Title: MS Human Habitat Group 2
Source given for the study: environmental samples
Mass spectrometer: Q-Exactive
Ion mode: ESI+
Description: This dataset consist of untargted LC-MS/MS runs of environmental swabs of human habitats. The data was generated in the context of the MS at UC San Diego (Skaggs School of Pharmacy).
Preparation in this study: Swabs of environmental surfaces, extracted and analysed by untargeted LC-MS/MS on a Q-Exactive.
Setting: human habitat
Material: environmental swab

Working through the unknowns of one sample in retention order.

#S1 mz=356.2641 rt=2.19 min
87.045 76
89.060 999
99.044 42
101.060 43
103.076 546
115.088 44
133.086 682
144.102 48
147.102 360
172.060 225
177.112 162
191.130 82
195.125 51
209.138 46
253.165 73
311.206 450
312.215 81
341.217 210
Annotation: Ion formula probably C16H38NO7+. Class: Organooxygen compounds.
Peak assignments: 87.045 = C4H7O2+; 89.060 = C4H9O2+; 99.044 = C5H7O2+; 101.060 = C5H9O2+; 103.076 = C5H11O2+; 133.086 = C6H13O3+; 147.102 = C7H15O3+; 177.112 = C8H17O4+; 209.138 = C9H21O5+; 253.165 = C11H25O6+; 311.206 = C14H31O7+ loss of C2H7N

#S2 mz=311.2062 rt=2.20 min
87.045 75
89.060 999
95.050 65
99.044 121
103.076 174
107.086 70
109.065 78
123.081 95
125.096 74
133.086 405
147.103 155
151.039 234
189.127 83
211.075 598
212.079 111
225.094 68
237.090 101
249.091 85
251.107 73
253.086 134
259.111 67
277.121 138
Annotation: Ion formula probably C14H31O7+.
Peak assignments: 87.045 = C4H7O2+; 89.060 = C4H9O2+; 95.050 = C6H7O+; 99.044 = C5H7O2+; 103.076 = C5H11O2+; 107.086 = C8H11+; 109.065 = C7H9O+; 123.081 = C8H11O+; 125.096 = C8H13O+; 133.086 = C6H13O3+

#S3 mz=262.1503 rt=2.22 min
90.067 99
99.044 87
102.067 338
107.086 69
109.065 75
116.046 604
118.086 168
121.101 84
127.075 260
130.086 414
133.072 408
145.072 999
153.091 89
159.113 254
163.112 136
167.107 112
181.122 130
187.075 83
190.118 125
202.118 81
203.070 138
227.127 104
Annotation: Fragments with one fitting formula: 159.113 C7H15N2O2+, 102.067 C3H8N3O+.

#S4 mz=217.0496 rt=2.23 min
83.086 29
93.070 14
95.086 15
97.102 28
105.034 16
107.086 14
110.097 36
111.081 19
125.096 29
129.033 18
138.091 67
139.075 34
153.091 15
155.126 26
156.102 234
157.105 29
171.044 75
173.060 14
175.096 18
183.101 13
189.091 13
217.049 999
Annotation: Ion formula probably C12H9O4+.

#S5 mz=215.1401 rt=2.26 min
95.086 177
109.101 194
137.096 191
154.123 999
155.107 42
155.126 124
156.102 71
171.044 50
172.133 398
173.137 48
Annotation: Fragments with one fitting formula: 172.133 C9H18NO2+, 154.123 C9H16NO+, 137.096 C9H13O+, 109.101 C8H13+, 95.086 C7H11+.

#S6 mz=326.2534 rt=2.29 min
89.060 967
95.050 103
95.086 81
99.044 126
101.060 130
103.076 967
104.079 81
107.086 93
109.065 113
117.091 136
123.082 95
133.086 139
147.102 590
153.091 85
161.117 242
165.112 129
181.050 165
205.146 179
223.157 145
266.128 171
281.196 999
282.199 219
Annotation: Ion formula probably C15H36NO6+.
Peak assignments: 89.060 = C4H9O2+; 95.050 = C6H7O+; 95.086 = C7H11+; 99.044 = C5H7O2+; 101.060 = C5H9O2+; 103.076 = C5H11O2+; 107.086 = C8H11+; 109.065 = C7H9O+; 117.091 = C6H13O2+; 133.086 = C6H13O3+; 147.102 = C7H15O3+; 153.091 = C9H13O2+; 161.117 = C8H17O3+; 165.112 = C7H17O4+; 281.196 = C13H29O6+ loss of C2H7N

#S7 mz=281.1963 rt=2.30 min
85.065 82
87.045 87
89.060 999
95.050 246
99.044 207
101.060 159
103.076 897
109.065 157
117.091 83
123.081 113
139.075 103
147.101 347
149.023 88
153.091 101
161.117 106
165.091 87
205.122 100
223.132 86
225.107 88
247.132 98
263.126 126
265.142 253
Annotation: Ion C13H29O6+, likely [M+H]+ of C13H28O6; structure open.
Peak assignments: 85.065 = C5H9O+; 87.045 = C4H7O2+; 89.060 = C4H9O2+; 95.050 = C6H7O+; 99.044 = C5H7O2+; 101.060 = C5H9O2+; 103.076 = C5H11O2+; 109.065 = C7H9O+; 117.091 = C6H13O2+; 123.081 = C8H11O+; 139.075 = C8H11O2+; 147.101 = C7H15O3+; 153.091 = C9H13O2+; 161.117 = C8H17O3+; 165.091 = C10H13O2+

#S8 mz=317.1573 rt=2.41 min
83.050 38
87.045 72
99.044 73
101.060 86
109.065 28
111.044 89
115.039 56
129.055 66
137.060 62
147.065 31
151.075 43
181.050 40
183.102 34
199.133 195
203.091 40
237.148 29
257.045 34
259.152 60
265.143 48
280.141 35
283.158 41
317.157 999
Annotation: Fragments with one fitting formula: 115.039 C5H7O3+, 111.044 C6H7O2+, 109.065 C7H9O+, 101.060 C5H9O2+, 99.044 C5H7O2+, 87.045 C4H7O2+, 83.050 C5H7O+.

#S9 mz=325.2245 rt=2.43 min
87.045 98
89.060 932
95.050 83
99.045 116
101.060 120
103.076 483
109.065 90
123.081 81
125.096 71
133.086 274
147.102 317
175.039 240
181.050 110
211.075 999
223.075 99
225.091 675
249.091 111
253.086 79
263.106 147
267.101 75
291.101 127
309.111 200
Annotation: Fragments with one fitting formula: 147.102 C7H15O3+, 133.086 C6H13O3+, 125.096 C8H13O+, 123.081 C8H11O+, 109.065 C7H9O+, 103.076 C5H11O2+, 101.060 C5H9O2+, 99.045 C5H7O2+, 95.050 C6H7O+, 89.060 C4H9O2+, 87.045 C4H7O2+.

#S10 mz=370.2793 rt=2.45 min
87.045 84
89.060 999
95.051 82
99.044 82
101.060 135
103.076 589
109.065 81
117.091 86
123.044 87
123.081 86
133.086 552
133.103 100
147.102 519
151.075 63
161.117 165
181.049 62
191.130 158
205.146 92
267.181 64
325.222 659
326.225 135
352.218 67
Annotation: Ion formula probably C17H40NO7+.
Peak assignments: 87.045 = C4H7O2+; 89.060 = C4H9O2+; 99.044 = C5H7O2+; 101.060 = C5H9O2+; 103.076 = C5H11O2+; 109.065 = C7H9O+; 117.091 = C6H13O2+; 123.044 = C7H7O2+; 123.081 = C8H11O+; 133.086 = C6H13O3+; 147.102 = C7H15O3+; 151.075 = C9H11O2+; 161.117 = C8H17O3+; 191.130 = C12H17NO+•; 267.181 = C12H27O6+; 325.222 = C15H33O7+ loss of C2H7N
Possible structures for C17H36O7 [M+NH4]+ (probability): CCCCOCCOCCOCCOCCOCCOCCOC, p=0.18; COCCOCCOCCOCCOCCOCCOC(C)(C)C, p=0.03; none of these, p=0.79

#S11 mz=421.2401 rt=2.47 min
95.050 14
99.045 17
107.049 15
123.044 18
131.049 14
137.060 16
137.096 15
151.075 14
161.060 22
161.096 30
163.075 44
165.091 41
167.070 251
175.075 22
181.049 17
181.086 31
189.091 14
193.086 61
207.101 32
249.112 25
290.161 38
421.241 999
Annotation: Ion C18H38NaO9+, likely [M+Na]+ of C18H38O9; structure open. Another ion of the same compound would help confirm this.
Peak assignments: 95.050 = C6H7O+; 99.045 = C5H7O2+; 107.049 = C7H7O+; 123.044 = C7H7O2+; 131.049 = C9H7O+; 137.060 = C8H9O2+; 137.096 = C9H13O+; 151.075 = C9H11O2+; 161.060 = C10H9O2+; 161.096 = C11H13O+; 163.075 = C10H11O2+; 165.091 = C10H13O2+; 167.070 = C9H11O3+; 175.075 = C11H11O2+; 181.049 = C9H9O4+; 181.086 = C10H13O3+; 189.091 = C12H13O2+; 193.086 = C11H13O3+; 207.101 = C12H15O3+; 421.241 = C18H38NaO9+ precursor

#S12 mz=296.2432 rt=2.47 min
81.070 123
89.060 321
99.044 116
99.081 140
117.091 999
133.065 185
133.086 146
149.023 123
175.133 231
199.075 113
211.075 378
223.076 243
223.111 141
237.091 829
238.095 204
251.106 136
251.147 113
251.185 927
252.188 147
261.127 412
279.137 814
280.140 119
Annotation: Ion C14H34NO5+, likely [M+NH4]+ of C14H30O5; structure open. Some main peaks are unassigned, so the spectrum may be mixed.

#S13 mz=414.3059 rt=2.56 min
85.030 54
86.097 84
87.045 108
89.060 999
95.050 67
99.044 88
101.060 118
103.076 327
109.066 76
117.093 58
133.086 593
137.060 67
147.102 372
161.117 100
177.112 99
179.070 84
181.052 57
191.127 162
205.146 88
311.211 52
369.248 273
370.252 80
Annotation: Fragments with one fitting formula: 161.117 C8H17O3+, 147.102 C7H15O3+, 133.086 C6H13O3+, 103.076 C5H11O2+, 101.060 C5H9O2+, 99.044 C5H7O2+, 95.050 C6H7O+, 89.060 C4H9O2+, 87.045 C4H7O2+, 86.097 C5H12N+.

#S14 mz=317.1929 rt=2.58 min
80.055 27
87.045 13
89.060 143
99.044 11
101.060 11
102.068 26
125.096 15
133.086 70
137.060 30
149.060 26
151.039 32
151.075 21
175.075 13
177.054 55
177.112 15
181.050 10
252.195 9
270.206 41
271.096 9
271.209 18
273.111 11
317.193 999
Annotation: Fragments with one fitting formula: 133.086 C6H13O3+, 125.096 C8H13O+, 101.060 C5H9O2+, 99.044 C5H7O2+, 89.060 C4H9O2+, 87.045 C4H7O2+.

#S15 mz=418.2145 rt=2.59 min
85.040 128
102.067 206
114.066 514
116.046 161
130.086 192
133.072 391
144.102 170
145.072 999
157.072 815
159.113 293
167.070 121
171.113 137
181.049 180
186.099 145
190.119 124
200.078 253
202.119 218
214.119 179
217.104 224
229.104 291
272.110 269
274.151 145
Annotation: Fragments with one fitting formula: 171.113 C8H15N2O2+, 159.113 C7H15N2O2+, 144.102 C7H14NO2+, 130.086 C6H12NO2+, 114.066 C4H8N3O+, 102.067 C3H8N3O+, 85.040 C3H5N2O+.

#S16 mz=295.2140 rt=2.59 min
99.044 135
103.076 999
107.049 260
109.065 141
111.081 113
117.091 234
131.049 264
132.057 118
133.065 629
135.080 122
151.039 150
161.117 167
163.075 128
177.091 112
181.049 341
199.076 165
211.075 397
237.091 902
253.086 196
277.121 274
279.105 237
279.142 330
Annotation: Fragments with one fitting formula: 117.091 C6H13O2+, 103.076 C5H11O2+.

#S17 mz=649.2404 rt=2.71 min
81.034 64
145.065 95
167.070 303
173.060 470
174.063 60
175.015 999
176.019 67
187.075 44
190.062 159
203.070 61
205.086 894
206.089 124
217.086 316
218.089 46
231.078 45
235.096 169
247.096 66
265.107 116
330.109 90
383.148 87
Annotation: Fragments with one fitting formula: 145.065 C10H9O+, 81.034 C5H5O+.

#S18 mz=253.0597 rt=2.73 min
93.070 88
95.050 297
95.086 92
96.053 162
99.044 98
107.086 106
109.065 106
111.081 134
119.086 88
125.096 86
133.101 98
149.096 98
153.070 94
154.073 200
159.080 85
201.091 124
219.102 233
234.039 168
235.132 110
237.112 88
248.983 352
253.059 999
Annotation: Fragments with one fitting formula: 99.044 C5H7O2+, 95.050 C6H7O+.

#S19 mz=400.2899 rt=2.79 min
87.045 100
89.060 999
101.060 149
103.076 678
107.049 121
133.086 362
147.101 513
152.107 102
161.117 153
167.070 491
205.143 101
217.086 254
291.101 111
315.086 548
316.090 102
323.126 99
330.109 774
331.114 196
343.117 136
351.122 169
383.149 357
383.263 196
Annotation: Ion C18H42NO8+, likely [M+NH4]+ of C18H38O8; structure open. Class: Organooxygen compounds. A better scan would help confirm this.
Peak assignments: 87.045 = C4H7O2+; 89.060 = C4H9O2+; 101.060 = C5H9O2+; 103.076 = C5H11O2+; 107.049 = C7H7O+; 133.086 = C6H13O3+; 147.101 = C7H15O3+; 152.107 = C9H14NO+; 161.117 = C8H17O3+; 167.070 = C9H11O3+; 205.143 = C10H21O4+
Possible structures for C18H38O8 [M+NH4]+ (probability): CC(O)COC(C)COC(C)COC(C)COCCOCCOCCO (in silico), p=0.07; CC(CO)OCC(C)OCC(C)OCC(C)OCCOCCOCCO (in silico), p=0.05; none of these, p=0.88

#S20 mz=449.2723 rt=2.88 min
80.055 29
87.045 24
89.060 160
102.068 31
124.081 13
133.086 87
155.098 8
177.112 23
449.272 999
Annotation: Ion C20H42NaO9+, likely [M+Na]+ of C20H42O9; structure open. Another ion of the same compound would help confirm this.
Peak assignments: 87.045 = C4H7O2+; 89.060 = C4H9O2+; 133.086 = C6H13O3+; 177.112 = C8H17O4+; 449.272 = C20H42NaO9+ precursor

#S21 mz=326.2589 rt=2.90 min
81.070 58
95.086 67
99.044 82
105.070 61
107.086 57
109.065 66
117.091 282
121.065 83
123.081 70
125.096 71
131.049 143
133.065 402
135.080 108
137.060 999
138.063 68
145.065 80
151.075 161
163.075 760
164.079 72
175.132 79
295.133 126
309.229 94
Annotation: Fragments with one fitting formula: 125.096 C8H13O+, 123.081 C8H11O+, 121.065 C8H9O+, 117.091 C6H13O2+, 109.065 C7H9O+, 107.086 C8H11+, 105.070 C8H9+, 99.044 C5H7O2+, 95.086 C7H11+, 81.070 C6H9+.

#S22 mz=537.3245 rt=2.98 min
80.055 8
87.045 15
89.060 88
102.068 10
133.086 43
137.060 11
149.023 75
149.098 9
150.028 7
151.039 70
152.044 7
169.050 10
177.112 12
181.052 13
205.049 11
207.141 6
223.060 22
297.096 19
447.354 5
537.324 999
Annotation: Ion formula probably C24H50NaO11+. Another ion of the same compound would help confirm this.
Peak assignments: 87.045 = C4H7O2+; 89.060 = C4H9O2+; 133.086 = C6H13O3+; 137.060 = C8H9O2+; 149.023 = C8H5O3+; 151.039 = C8H7O3+; 169.050 = C8H9O4+; 177.112 = C8H17O4+; 205.049 = C11H9O4+; 223.060 = C11H11O5+; 537.324 = C24H50NaO11+ precursor
